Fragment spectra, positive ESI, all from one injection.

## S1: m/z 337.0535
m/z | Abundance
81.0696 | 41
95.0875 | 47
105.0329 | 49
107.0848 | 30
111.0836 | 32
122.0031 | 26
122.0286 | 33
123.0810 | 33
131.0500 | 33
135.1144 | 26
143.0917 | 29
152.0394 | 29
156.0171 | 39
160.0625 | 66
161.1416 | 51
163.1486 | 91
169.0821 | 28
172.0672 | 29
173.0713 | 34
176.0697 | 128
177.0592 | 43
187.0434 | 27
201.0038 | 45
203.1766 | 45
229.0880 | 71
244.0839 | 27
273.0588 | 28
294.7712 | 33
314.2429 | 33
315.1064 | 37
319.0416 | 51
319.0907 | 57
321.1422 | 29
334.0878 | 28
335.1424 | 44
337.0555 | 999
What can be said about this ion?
Mass differences fit H2O to 319.0416. By mass alone: 123.0810 C8H11O+, 107.0848 C8H11+, 81.0696 C6H9+. Retention 41 s.

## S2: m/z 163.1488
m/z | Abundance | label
75.0464 | 38 | 
76.0406 | 53 | 
79.0520 | 44 | 
81.0694 | 363 | C6H9+ loss of C6H10
91.0537 | 96 | C7H7+ loss of C5H12
93.0687 | 32 | 
95.0730 | 40 | 
105.0433 | 34 | 
107.0853 | 786 | C8H11+ loss of C4H8
109.1020 | 40 | C8H13+ loss of C4H6
117.0133 | 43 | 
117.0544 | 86 | 
120.0787 | 85 | 
121.1030 | 128 | 
127.0397 | 52 | 
127.9768 | 32 | 
132.0520 | 59 | 
134.9883 | 51 | 
143.0245 | 66 | 
144.0502 | 33 | 
161.0275 | 33 | 
163.1471 | 999 | C12H19+ (precursor)
What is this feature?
Ion formula C12H19+; adduct and structure open. This scan alone may not settle the call. Confidence 0.98. Retention 41 s.

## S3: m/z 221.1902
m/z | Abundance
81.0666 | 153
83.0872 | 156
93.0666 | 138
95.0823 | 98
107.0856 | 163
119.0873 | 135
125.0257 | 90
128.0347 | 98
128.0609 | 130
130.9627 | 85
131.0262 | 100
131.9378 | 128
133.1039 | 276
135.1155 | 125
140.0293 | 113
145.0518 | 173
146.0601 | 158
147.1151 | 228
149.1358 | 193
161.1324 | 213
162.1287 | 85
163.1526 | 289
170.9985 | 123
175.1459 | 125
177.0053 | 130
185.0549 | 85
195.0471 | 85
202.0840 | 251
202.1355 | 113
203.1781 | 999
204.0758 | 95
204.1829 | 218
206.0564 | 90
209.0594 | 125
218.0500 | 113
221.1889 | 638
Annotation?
Ion formula C15H25O+; adduct and structure open. Some main peaks are unassigned, so the spectrum may be mixed. Retention 41 s.

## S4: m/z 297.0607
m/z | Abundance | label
95.0859 | 42 | 
99.0824 | 56 | 
105.0330 | 999 | C7H5O+ loss of C6H8O7
106.0371 | 54 | 
117.0534 | 59 | 
136.0759 | 44 | 
142.0543 | 55 | 
161.0966 | 42 | 
165.0510 | 41 | 
175.0395 | 169 | C10H7O3+ loss of C3H6O5
213.0520 | 92 | 
229.0858 | 59 | 
231.1022 | 106 | 
241.0923 | 67 | 
245.1201 | 53 | 
265.0544 | 111 | 
274.0602 | 82 | 
280.1137 | 54 | 
283.0882 | 83 | 
297.0616 | 54 | C13H13O8+ (precursor)
What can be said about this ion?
Best ion formula, uncertain: C13H13O8+. Confidence 0.51. Retention 42 s.

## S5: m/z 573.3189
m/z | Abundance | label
81.0303 | 141 | C3H6NaO+
125.0575 | 197 | C5H10NaO2+
177.0535 | 55 | 
183.1000 | 75 | C8H16NaO3+
229.0847 | 67 | 
243.1731 | 239 | C15H24NaO+
244.1735 | 72 | 
259.0995 | 41 | 
327.1596 | 92 | C20H23O4+
345.2417 | 999 | 
346.2407 | 197 | 
347.2509 | 42 | 
349.1412 | 412 | C20H22NaO4+
350.1440 | 41 | 
Annotation?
Best ion formula, uncertain: C34H46NaO6+. Confidence 0.57. Retention 42 s.

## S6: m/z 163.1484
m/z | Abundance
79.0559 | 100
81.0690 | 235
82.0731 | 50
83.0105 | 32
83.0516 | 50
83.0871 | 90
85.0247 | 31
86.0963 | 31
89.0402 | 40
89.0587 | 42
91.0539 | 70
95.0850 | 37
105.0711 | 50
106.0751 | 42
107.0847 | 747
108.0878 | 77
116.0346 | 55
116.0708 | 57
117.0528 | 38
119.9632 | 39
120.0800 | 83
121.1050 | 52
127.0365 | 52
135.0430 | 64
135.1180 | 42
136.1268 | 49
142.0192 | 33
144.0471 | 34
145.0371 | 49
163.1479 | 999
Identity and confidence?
Mass differences fit C4H8 to 107.0847. By mass alone: 91.0539 C7H7+. Retention 42 s.

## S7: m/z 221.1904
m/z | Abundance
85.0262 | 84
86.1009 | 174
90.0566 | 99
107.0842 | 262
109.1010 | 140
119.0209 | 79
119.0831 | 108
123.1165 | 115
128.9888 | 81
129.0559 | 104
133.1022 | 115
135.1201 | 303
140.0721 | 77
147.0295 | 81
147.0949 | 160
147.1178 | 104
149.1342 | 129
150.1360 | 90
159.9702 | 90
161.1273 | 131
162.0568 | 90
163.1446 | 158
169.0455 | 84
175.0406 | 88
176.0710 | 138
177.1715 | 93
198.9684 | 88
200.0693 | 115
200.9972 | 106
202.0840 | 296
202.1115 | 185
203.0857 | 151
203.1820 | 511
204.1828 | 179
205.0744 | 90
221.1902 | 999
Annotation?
Ion formula C15H25O+; adduct and structure open. Retention 42 s.

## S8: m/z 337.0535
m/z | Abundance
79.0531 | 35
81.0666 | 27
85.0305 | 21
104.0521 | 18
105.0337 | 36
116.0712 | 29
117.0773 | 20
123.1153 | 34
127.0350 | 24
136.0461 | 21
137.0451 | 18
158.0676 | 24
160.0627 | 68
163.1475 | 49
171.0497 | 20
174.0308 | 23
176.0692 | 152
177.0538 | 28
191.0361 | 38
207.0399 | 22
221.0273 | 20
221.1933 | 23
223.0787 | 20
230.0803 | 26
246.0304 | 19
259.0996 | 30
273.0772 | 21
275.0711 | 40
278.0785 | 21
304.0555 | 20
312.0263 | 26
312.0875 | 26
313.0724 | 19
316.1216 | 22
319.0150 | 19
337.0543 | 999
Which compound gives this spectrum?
Best ion formula, uncertain: C13H14NaO9+. Another ion of the same compound would help confirm this. Retention 43 s.

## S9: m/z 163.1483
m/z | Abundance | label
79.0528 | 222 | 
81.0694 | 739 | C6H9+ loss of C6H10
83.0105 | 74 | 
83.0499 | 46 | 
84.9460 | 72 | 
93.0685 | 137 | 
95.0847 | 112 | C7H11+ loss of C5H8
105.0698 | 74 | C8H9+ loss of C4H10
107.0864 | 963 | C8H11+ loss of C4H8
108.0902 | 51 | 
117.0532 | 313 | 
117.0788 | 89 | 
118.9484 | 68 | 
121.1002 | 184 | C9H13+ loss of C3H6
127.0403 | 135 | 
131.0504 | 57 | 
133.0279 | 57 | 
144.0453 | 247 | 
147.0425 | 135 | 
163.1484 | 999 | C12H19+ (precursor)
What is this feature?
Ion formula C12H19+; adduct and structure open. This scan alone may not settle the call. Confidence 0.98. Retention 43 s.

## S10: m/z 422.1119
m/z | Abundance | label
120.0796 | 156 | 
143.0180 | 104 | C2H7O7+
160.0758 | 47 | C10H10NO+
163.0783 | 40 | C7H15O2S+
166.0866 | 204 | C9H12NO2+
171.0105 | 999 | C7H7O3S+
172.0155 | 156 | 
172.0430 | 153 | C7H10NO2S+
173.0100 | 60 | 
201.0098 | 47 | 
247.0423 | 58 | C13H11O3S+ loss of C3H13NO7
259.0955 | 165 | C15H15O4+ loss of CH9NO6S
260.0593 | 664 | C10H14NO5S+ loss of C6H10O5
261.0652 | 61 | 
264.1255 | 41 | 
371.2221 | 43 | 
422.1176 | 50 | 
What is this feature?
Likely formula C16H23NO10S ([M+H]+, ion C16H24NO10S+). Confidence 0.88. Retention 43 s.

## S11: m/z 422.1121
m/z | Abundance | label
78.0321 | 49 | 
80.0464 | 72 | 
85.0282 | 106 | C4H5O2+
105.0355 | 55 | 
120.0804 | 272 | C8H10N+
127.0412 | 152 | C9H5N+•
160.0748 | 64 | C10H10NO+
166.0864 | 440 | C9H12NO2+
171.0117 | 999 | C7H7O3S+
172.0416 | 176 | 
173.0058 | 126 | 
177.0555 | 163 | C10H9O3+
187.0379 | 65 | 
189.0542 | 90 | C11H9O3+
193.0352 | 84 | C6H9O7+
197.0749 | 52 | 
201.0902 | 63 | C13H13O2+
211.1369 | 51 | 
215.0718 | 51 | 
216.9801 | 82 | C7H5O6S+
218.0815 | 73 | C12H12NO3+
229.0451 | 54 | 
229.0830 | 158 | 
230.0912 | 73 | 
243.1785 | 53 | 
245.0690 | 49 | C7H17O7S+ loss of C9H7NO3
247.0410 | 78 | 
259.0976 | 342 | C15H15O4+ loss of CH9NO6S
260.0576 | 710 | C10H14NO5S+ loss of C6H10O5
261.0679 | 51 | 
264.1252 | 86 | 
268.0818 | 62 | C12H14NO6+ loss of C4H10O4S
275.0634 | 51 | 
331.0414 | 75 | 
355.0181 | 53 | 
377.1433 | 57 | 
What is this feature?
Best ion formula, uncertain: C16H24NO10S+. Confidence 0.71. Retention 44 s.

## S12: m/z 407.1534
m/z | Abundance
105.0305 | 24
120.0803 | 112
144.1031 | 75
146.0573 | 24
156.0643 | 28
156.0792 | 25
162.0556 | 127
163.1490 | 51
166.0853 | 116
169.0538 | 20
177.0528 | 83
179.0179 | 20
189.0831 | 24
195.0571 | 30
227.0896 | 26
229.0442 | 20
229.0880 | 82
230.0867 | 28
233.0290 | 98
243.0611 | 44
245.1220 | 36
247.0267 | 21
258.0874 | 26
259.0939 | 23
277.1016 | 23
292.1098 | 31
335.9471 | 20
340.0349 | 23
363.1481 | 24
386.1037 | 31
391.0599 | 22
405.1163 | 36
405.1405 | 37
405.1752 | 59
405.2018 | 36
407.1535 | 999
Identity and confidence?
Mass differences fit C6H12O6 to 227.0896. By mass alone: 120.0803 C8H10N+. Commonly read as 120.0803 (phenylalanine immonium), though other structures fit. Retention 45 s.

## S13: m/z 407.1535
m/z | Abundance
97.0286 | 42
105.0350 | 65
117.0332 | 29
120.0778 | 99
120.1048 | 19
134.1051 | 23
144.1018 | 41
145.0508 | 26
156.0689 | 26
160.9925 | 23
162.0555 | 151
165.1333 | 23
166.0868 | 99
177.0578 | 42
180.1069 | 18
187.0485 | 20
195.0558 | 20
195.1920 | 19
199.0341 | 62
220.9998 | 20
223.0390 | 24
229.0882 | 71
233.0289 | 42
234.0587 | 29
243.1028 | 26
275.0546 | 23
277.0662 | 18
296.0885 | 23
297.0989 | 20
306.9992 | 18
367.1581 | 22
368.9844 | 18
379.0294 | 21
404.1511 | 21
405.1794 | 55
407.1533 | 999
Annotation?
By mass alone: 166.0868 C9H12NO2+, 145.0508 C7H5N4+, 144.1018 C7H14NO2+, 97.0286 C5H5O2+. Retention 46 s.

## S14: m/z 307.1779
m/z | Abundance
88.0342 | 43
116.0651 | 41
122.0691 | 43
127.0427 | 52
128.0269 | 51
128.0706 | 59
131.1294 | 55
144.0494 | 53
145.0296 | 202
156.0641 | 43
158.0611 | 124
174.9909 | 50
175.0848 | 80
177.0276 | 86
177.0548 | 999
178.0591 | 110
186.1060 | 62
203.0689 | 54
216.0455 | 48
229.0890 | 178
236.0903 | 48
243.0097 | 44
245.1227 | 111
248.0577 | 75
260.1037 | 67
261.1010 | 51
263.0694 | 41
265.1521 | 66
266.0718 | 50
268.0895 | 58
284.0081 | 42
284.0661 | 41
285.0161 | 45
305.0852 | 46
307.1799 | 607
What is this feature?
By mass alone: 131.1294 C5H15N4+, 128.0706 C6H10NO2+. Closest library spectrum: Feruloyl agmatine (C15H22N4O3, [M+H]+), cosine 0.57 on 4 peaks; too weak to name it. Retention 46 s.

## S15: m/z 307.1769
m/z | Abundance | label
78.9643 | 48 | 
84.0794 | 75 | 
118.0881 | 48 | 
127.0391 | 61 | C6H7O3+ loss of C9H16N4
144.0490 | 83 | 
145.0286 | 181 | C9H5O2+ loss of C6H18N4O
146.0278 | 65 | 
149.0604 | 61 | C9H9O2+ loss of C6H14N4O
157.0727 | 51 | C5H9N4O2+ loss of C10H14O
169.0582 | 42 | 
174.9679 | 51 | 
176.0485 | 43 | 
177.0543 | 999 | C10H9O3+ loss of C5H14N4
219.0805 | 49 | 
248.1266 | 70 | 
266.0688 | 50 | 
267.0946 | 54 | 
275.0760 | 61 | 
289.0761 | 45 | 
290.1498 | 72 | C15H20N3O3+ loss of NH3
307.1759 | 663 | C15H23N4O3+ (precursor)
What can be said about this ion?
Likely formula C15H22N4O3 ([M+H]+, ion C15H23N4O3+). Class: Cinnamic acids and derivatives. Confidence 0.83. Retention 47 s.
Candidates for C15H22N4O3 [M+H]+, with the chance of each: Feruloyl agmatine, COc1cc(C=CC(=O)NCCCCNC(=N)N)ccc1O (14%) | something else (86%)

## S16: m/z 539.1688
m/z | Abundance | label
81.0301 | 44 | 
120.0458 | 49 | 
121.0872 | 50 | 
131.0471 | 51 | C7H8NaO+
146.0587 | 65 | 
153.0567 | 71 | 
158.9949 | 60 | 
162.0158 | 49 | 
163.1529 | 63 | 
166.0862 | 198 | 
177.0518 | 67 | C8H10NaO3+
187.0350 | 48 | 
188.0685 | 72 | 
189.0128 | 53 | 
195.0626 | 67 | C8H12NaO4+
205.0988 | 129 | 
207.0675 | 70 | 
209.0789 | 46 | C9H14NaO4+
229.0859 | 445 | C14H13O3+
251.0688 | 56 | C14H12NaO3+
259.0969 | 107 | C15H15O4+
281.0801 | 999 | C17H13O4+
282.0853 | 115 | 
283.0824 | 47 | 
299.0927 | 52 | C17H15O5+
300.0913 | 80 | 
303.1124 | 53 | 
311.1617 | 64 | 
313.1472 | 72 | 
349.0573 | 216 | 
357.0916 | 44 | 
405.0196 | 56 | 
413.1154 | 66 | 
418.1689 | 44 | 
489.1575 | 51 | 
537.1305 | 57 | 
What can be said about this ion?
Best ion formula, uncertain: C30H28NaO8+. Confidence 0.69. Retention 47 s.

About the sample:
Species: Citrus sinensis
Mass spectrometer: maXis 4G
Preparation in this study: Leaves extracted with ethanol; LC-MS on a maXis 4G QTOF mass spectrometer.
Extract: ethanol
Method: maXis 4G LC-MS
Material: leaf
Project: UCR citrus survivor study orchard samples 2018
Tags: citrus, greening, HLB, leaf, orchard, florida
